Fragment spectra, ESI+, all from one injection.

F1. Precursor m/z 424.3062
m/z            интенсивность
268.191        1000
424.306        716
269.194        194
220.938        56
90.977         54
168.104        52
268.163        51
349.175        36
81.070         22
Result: Tentative formulas, best first: C24H42NO5+, score 0.26. Observed at 267 s.

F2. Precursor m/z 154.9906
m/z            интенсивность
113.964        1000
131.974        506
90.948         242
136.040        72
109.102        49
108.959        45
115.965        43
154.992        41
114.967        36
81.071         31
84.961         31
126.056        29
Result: Likely inorganic or metal-containing ion. Estimated probability 0.80. Observed at 265 s.

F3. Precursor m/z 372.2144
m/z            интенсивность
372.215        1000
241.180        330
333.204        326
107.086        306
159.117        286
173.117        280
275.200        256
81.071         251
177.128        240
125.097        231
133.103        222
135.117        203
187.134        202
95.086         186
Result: Likely formula C20H31NO4 ([M+Na]+, ion C20H31NNaO4+). Another ion of the same compound would help confirm this. Estimated probability 0.85. Observed at 286 s.
Fragment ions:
  81.071: C6H9+
  95.086: C7H11+
  107.086: C8H11+
  125.097: C8H13O+
  135.117: C10H15+
  159.117: C12H15+
  173.117: C9H17O3+
  177.128: C12H17O+
  187.134: C10H19O3+
  241.180: C14H25O3+
  275.200: C18H27O2+ loss of C2H4NNaO2
  333.204: C18H30NaO4+ loss of C2HN
  372.215: C20H31NNaO4+ precursor

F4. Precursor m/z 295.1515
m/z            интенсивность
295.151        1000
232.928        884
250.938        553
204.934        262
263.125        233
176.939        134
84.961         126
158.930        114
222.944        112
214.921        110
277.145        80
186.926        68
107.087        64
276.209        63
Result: Likely formula C14H24O5 ([M+Na]+, ion C14H24NaO5+). Much of the strong signal is not assigned to this ion. Observed at 265 s.

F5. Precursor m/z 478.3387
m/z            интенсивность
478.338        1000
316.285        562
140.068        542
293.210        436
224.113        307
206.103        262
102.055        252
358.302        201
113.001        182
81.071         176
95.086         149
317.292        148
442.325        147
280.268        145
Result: Fragments with one fitting formula: 102.055 C4H8NO2+. Observed at 264 s.

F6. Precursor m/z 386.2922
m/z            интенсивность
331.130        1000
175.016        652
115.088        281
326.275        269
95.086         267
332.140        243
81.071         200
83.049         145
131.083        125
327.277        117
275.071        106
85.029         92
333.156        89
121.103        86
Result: Fragments with one fitting formula: 83.049 C5H7O+. Observed at 285 s.

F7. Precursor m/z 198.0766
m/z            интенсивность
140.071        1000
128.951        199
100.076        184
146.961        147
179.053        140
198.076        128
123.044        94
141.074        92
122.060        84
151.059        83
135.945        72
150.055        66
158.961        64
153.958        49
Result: Tentative composition C9H12NO4+. Estimated probability 0.60. Observed at 275 s.
Fragment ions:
  100.076: C5H10NO+ loss of C4H2O3
  122.060: C7H8NO+ loss of C2H4O3
  123.044: C7H7O2+ loss of C2H5NO2
  140.071: C7H10NO2+ loss of C2H2O2
  150.055: C8H8NO2+ loss of CH4O2
  198.076: C9H12NO4+ precursor

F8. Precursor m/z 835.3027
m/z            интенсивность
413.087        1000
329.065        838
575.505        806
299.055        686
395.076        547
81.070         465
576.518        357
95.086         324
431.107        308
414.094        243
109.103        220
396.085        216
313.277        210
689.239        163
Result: Fragments with one fitting formula: 81.070 C6H9+. Observed at 275 s.

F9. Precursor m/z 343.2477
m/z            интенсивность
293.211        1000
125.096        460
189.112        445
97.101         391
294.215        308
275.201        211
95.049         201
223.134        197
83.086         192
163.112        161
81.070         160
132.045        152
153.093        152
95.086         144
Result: A weak lead: FA 18:2;O3 methyl ester, C19H34O5, [M+H]+. Estimated probability 0.51. Observed at 283 s.
Fragment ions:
  81.070: C6H9+
  83.086: C6H11+
  95.049: C6H7O+
  95.086: C7H11+
  97.101: C7H13+
  125.096: C8H13O+
  163.112: C11H15O+
  189.112: C9H17O4+
  275.201: C18H27O2+ loss of CH8O3
  293.211: C18H29O3+ loss of CH6O2

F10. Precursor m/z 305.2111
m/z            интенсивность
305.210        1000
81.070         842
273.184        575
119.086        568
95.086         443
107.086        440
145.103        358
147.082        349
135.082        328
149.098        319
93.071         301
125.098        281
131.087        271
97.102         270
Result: Composition C19H29O3+; not identified further. This scan alone may not settle the call. Estimated probability 0.93. Observed at 281 s.
Fragment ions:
  81.070: C6H9+
  95.086: C7H11+
  107.086: C8H11+
  119.086: C9H11+
  273.184: C18H25O2+ loss of CH4O
  305.210: C19H29O3+ precursor

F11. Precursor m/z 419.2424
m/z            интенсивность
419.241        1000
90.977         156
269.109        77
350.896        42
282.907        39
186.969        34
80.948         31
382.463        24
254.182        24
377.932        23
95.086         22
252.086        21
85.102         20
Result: Tentative composition C22H36NaO6+. Another ion of the same compound would help confirm this. Observed at 277 s.

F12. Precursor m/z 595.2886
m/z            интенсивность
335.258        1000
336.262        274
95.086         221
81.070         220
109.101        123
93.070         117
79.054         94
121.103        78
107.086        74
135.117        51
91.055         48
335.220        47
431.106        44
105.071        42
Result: Probably LPI 18:3, C27H47O12P, as [M+H]+. Estimated probability 0.72. Observed at 280 s.
Fragment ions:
  79.054: C6H7+
  81.070: C6H9+
  91.055: C7H7+
  93.070: C7H9+
  95.086: C7H11+
  107.086: C8H11+
  109.101: C8H13+
  135.117: C10H15+
  335.258: C21H35O3+

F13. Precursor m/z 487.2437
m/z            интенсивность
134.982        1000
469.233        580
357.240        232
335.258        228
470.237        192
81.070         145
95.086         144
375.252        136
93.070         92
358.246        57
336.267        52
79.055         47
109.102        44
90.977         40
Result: Tentative composition C22H41NaO8P+. Estimated probability 0.59. Observed at 269 s.
Fragment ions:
  79.055: C6H7+
  81.070: C6H9+
  93.070: C7H9+
  95.086: C7H11+
  134.982: CH5NaO4P+
  335.258: C21H35O3+
  375.252: C21H36NaO4+
  469.233: C22H39NaO7P+ loss of H2O

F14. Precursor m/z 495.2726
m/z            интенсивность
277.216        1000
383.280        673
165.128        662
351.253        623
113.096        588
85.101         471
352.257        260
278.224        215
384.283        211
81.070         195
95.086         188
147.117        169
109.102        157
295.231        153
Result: Fragments with one fitting formula: 165.128 C11H17O+, 147.117 C11H15+, 113.096 C7H13O+, 95.086 C7H11+, 85.101 C6H13+, 81.070 C6H9+. Observed at 272 s.

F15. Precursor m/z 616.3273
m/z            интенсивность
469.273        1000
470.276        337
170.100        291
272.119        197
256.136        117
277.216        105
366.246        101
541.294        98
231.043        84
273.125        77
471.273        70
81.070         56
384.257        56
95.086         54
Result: Fragments with one fitting formula: 95.086 C7H11+, 81.070 C6H9+. Observed at 268 s.

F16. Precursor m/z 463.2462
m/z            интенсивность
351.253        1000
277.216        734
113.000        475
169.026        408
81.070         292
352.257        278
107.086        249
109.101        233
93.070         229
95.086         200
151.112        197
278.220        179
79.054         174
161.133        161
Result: Tentative formulas, best first: C22H40O8P+, score 0.60. If right, neutral C22H39O8P, [M+H]+. Assuming C22H40O8P+: fragments: 351.253 C21H35O4+, 277.216 C18H29O2+, 169.026 C4H10O5P+, 161.133 C12H17+, 151.112 C10H15O+, 113.000 CH6O4P+, 109.101 C8H13+, 107.086 C8H11+, 95.086 C7H11+, 93.070 C7H9+, 81.070 C6H9+, 79.054 C6H7+. Observed at 279 s.

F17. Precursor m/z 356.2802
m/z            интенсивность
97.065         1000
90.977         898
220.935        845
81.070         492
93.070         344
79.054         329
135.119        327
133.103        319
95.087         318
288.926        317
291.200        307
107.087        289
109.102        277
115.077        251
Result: Tentative composition C20H38NO4+. This scan alone may not settle the call. Observed at 282 s.

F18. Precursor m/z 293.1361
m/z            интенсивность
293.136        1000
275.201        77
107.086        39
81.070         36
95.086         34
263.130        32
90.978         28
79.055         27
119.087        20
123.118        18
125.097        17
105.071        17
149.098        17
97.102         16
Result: Tentative composition C14H22NaO5+. This spectrum alone may not be enough to confirm it. Observed at 270 s.

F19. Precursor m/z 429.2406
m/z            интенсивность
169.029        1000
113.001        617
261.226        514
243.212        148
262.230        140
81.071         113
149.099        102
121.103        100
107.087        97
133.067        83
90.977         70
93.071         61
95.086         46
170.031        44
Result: Tentative composition C27H34NaO3+. Another ion of the same compound would help confirm this. Observed at 269 s.

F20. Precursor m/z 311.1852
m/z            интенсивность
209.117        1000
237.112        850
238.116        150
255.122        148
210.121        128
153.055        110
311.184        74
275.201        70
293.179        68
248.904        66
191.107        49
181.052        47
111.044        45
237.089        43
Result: Tentative composition C17H27O5+. This scan alone may not settle the call. Estimated probability 0.81. Observed at 273 s.
Fragment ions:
  111.044: C6H7O2+
  153.055: C8H9O3+
  191.107: C12H15O2+
  209.117: C12H17O3+
  237.112: C13H17O4+ loss of C4H10O
  255.122: C13H19O5+ loss of C4H8
  311.184: C17H27O5+ precursor

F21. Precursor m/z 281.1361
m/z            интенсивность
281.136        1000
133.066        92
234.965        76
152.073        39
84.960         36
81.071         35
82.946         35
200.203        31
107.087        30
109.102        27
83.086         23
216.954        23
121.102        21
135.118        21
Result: Fragments with one fitting formula: 121.102 C9H13+, 83.086 C6H11+. Observed at 278 s.

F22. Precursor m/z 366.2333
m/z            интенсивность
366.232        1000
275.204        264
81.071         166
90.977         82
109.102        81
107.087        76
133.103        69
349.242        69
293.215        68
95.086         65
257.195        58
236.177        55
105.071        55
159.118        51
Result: Fragments with one fitting formula: 105.071 C8H9+, 95.086 C7H11+. Observed at 283 s.

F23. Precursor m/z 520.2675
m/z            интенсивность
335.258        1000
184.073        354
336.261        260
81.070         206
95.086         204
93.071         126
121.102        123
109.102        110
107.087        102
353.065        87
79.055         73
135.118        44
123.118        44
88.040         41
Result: Likely formula C24H42NO9P ([M+H]+, ion C24H43NO9P+). Class: Glycerophospholipids. Estimated probability 0.97. Observed at 286 s.
Fragment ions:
  79.055: C6H7+
  81.070: C6H9+
  88.040: C3H6NO2+
  93.071: C7H9+
  95.086: C7H11+
  135.118: C10H15+
  184.073: C5H15NO4P+
  335.258: C21H35O3+

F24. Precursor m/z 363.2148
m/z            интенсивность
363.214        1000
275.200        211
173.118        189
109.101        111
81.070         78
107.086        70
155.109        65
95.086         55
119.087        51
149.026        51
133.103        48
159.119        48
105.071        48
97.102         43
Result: Likely formula C19H32O5 ([M+Na]+, ion C19H32NaO5+). This scan alone may not settle the call. Estimated probability 0.86. Observed at 268 s.
Fragment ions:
  81.070: C6H9+
  95.086: C7H11+
  97.102: C7H13+
  105.071: C8H9+
  107.086: C8H11+
  109.101: C8H13+
  173.118: C9H17O3+
  275.200: C18H27O2+ loss of CH5NaO3
  363.214: C19H32NaO5+ precursor

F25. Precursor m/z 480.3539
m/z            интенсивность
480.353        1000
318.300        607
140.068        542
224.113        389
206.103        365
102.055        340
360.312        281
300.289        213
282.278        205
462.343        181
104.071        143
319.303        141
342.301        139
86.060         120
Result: Likely formula C24H49NO8 ([M+H]+, ion C24H50NO8+). This scan alone may not settle the call. Estimated probability 0.89. Observed at 279 s.
Fragment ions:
  86.060: C4H8NO+
  102.055: C4H8NO2+
  104.071: C4H10NO2+
  206.103: C8H16NO5+
  224.113: C8H18NO6+
  282.278: C18H36NO+
  300.289: C18H38NO2+
  318.300: C18H40NO3+
  342.301: C20H40NO3+
  360.312: C20H42NO4+
  462.343: C24H48NO7+ loss of H2O
  480.353: C24H50NO8+ precursor

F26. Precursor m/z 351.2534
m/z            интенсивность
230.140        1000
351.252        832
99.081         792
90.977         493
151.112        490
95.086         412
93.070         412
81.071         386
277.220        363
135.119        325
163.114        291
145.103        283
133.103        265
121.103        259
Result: Tentative composition C21H35O4+. This scan alone may not settle the call. Observed at 277 s.

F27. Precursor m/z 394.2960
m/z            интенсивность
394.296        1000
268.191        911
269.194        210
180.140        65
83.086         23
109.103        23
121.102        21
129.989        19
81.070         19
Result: Tentative composition C23H40NO4+. This scan alone may not settle the call. Estimated probability 0.80. Observed at 273 s.
Fragment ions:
  268.191: C15H26NO3+
  394.296: C23H40NO4+ precursor

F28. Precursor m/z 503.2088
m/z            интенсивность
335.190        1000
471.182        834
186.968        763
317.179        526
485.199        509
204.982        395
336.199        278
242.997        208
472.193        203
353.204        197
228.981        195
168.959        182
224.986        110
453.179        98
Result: Neutral losses: H2O to 485.199, CH4O to 471.182. Observed at 269 s.

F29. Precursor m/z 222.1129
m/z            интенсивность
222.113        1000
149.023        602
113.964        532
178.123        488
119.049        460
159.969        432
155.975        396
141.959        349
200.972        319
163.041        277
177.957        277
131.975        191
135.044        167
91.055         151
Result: Tentative composition C12H16NO3+. This scan alone may not settle the call. Observed at 265 s.

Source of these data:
Organism: Zea mays with Bacillus subtilis
Instrument: Q-Exactive
Preparation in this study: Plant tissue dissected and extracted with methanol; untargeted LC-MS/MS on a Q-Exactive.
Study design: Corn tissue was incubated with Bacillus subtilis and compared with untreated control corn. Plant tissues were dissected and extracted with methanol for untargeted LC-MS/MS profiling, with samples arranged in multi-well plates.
Extract: methanol
Material: corn plant tissue
Treatment: Bacillus subtilis inoculation
Study: Corn-Bacillus Interaction V
